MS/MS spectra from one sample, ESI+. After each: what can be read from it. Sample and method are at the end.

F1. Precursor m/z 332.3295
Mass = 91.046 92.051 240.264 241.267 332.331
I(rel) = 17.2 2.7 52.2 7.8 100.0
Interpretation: Ion formula probably C23H42N+. This scan alone may not settle the call. tR 13.0 min. Energy setting: 15.

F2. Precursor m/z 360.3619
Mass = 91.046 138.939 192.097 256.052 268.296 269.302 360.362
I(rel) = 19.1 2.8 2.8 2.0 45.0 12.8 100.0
ion = - - - - [C18H38N+ (loss of C7H8)] - [precursor]
Interpretation: Tentatively Cetalkonium, CCCCCCCCCCCCCCCC[N+](C)(C)Cc1ccccc1 or a related isomer (C25H46N, [M]+). This scan alone may not settle the call. tR 13.0 min. Energy setting: 15.
Chance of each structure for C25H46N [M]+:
- Cetalkonium, CCCCCCCCCCCCCCCC[N+](C)(C)Cc1ccccc1: 0.58
- something else: 0.42

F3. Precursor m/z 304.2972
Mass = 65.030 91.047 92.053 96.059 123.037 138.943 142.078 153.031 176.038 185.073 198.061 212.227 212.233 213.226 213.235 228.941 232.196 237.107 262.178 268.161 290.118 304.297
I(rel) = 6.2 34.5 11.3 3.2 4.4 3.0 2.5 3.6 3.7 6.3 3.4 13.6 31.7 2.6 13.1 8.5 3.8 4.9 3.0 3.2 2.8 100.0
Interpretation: Ion formula C21H38N+; adduct and structure open. This scan alone may not settle the call. Some main peaks are unassigned, so the spectrum may be mixed. tR 13.0 min. Energy setting: 15.

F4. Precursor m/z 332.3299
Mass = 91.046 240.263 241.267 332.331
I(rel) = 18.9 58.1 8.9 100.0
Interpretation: Ion formula probably C23H42N+. This scan alone may not settle the call. tR 13.0 min. Energy setting: 15.

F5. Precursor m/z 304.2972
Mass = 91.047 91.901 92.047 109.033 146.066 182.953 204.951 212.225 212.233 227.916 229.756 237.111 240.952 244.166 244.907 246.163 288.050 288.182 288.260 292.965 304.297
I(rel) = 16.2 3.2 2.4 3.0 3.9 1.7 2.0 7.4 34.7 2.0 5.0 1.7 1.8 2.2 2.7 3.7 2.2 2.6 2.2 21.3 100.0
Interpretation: Ion formula C21H38N+; adduct and structure open. This scan alone may not settle the call. tR 13.0 min. Energy setting: 15.

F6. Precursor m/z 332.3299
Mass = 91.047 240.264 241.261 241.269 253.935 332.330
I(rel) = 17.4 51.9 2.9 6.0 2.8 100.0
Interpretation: Ion formula probably C23H42N+. This scan alone may not settle the call. tR 13.0 min. Energy setting: 15.

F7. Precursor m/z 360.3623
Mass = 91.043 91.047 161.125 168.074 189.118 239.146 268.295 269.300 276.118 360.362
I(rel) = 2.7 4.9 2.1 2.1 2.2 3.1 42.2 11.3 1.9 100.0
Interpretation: Ion formula probably C25H46N+. tR 13.0 min. Energy setting: 15.

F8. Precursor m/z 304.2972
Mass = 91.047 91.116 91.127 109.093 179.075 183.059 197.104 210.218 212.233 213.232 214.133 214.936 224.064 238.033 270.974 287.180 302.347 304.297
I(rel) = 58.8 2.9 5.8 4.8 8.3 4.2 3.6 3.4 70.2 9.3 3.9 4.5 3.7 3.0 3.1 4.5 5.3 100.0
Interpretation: Ion formula C21H38N+; adduct and structure open. This scan alone may not settle the call. Some main peaks are unassigned, so the spectrum may be mixed. tR 13.0 min. Energy setting: 15.

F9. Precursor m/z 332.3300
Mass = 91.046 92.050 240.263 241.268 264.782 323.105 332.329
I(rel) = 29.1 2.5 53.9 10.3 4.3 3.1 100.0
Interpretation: Ion formula probably C23H42N+. This scan alone may not settle the call. tR 13.1 min. Energy setting: 15.

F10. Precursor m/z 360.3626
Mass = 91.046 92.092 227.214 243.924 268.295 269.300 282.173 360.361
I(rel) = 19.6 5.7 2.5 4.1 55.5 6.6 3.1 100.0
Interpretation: Ion formula probably C25H46N+. This scan alone may not settle the call. tR 13.1 min. Energy setting: 15.

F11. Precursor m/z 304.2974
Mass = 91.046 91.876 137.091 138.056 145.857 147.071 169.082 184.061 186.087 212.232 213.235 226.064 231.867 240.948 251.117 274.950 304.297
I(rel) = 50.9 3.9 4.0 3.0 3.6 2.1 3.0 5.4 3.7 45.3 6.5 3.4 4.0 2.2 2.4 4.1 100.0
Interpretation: Ion formula C21H38N+; adduct and structure open. tR 13.1 min. Energy setting: 15.

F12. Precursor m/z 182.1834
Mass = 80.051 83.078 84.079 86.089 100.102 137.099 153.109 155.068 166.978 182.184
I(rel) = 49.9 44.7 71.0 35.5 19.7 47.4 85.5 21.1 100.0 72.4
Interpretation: No confident match or formula. tR 13.1 min. Energy setting: 15.

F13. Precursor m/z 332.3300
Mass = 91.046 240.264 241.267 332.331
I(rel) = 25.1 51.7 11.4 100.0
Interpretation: Ion formula probably C23H42N+. This scan alone may not settle the call. tR 13.1 min. Energy setting: 15.

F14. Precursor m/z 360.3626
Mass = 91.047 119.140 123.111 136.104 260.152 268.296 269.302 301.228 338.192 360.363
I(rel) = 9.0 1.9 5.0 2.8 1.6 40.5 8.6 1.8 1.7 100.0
ion = - - - - - [C18H38N+ (loss of C7H8)] - - - [precursor]
Interpretation: Tentatively Cetalkonium, CCCCCCCCCCCCCCCC[N+](C)(C)Cc1ccccc1 or a related isomer (C25H46N, [M]+). This scan alone may not settle the call. tR 13.1 min. Energy setting: 15.
Chance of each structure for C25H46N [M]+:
- Cetalkonium, CCCCCCCCCCCCCCCC[N+](C)(C)Cc1ccccc1: 0.58
- something else: 0.42

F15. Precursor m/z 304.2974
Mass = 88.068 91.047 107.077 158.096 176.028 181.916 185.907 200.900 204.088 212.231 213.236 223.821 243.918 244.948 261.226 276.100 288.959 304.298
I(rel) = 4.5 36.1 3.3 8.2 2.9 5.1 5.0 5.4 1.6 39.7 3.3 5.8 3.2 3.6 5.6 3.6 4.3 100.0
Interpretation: Ion formula C21H38N+; adduct and structure open. tR 13.1 min. Energy setting: 15.

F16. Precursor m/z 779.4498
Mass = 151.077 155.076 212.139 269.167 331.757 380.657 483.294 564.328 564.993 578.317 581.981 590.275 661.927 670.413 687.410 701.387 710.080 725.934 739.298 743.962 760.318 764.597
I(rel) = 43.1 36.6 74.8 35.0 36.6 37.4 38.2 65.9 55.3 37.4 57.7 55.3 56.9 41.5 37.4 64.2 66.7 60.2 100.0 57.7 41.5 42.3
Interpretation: Unassigned. The spectrum may be mixed. tR 13.1 min. Energy setting: 15.

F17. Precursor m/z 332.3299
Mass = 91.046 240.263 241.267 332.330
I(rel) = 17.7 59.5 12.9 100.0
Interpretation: Ion formula probably C23H42N+. This scan alone may not settle the call. tR 13.1 min. Energy setting: 15.

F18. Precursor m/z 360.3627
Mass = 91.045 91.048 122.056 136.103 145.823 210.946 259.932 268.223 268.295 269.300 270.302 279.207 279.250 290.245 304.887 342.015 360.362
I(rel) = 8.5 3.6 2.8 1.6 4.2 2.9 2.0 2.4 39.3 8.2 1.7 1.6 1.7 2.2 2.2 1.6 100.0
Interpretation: Ion formula probably C25H46N+. This scan alone may not settle the call. tR 13.1 min. Energy setting: 15.

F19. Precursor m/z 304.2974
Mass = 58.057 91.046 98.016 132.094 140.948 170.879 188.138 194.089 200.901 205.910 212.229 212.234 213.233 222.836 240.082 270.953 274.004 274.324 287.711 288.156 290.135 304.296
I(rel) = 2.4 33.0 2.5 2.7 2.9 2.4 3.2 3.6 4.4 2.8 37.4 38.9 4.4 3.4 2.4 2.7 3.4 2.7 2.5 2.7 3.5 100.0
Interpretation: Ion formula C21H38N+; adduct and structure open. This scan alone may not settle the call. tR 13.1 min. Energy setting: 15.

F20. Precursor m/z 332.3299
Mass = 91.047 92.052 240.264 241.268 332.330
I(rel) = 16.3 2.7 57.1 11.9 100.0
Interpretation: Ion formula probably C23H42N+. This scan alone may not settle the call. tR 13.1 min. Energy setting: 15.

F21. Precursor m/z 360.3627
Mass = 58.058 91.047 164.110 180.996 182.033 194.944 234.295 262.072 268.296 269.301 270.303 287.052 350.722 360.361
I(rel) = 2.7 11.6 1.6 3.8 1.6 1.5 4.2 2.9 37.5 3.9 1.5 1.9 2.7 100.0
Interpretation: Ion formula probably C25H46N+. This scan alone may not settle the call. tR 13.1 min. Energy setting: 15.

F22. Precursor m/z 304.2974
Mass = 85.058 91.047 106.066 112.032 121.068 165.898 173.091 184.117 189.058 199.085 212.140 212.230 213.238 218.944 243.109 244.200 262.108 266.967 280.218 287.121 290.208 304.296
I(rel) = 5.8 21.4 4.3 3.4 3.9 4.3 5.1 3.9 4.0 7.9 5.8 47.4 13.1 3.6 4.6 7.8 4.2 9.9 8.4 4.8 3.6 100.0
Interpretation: Ion formula C21H38N+; adduct and structure open. This scan alone may not settle the call. tR 13.1 min. Energy setting: 15.

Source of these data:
Mass spectrometer: Waters SYNAPT G2-S
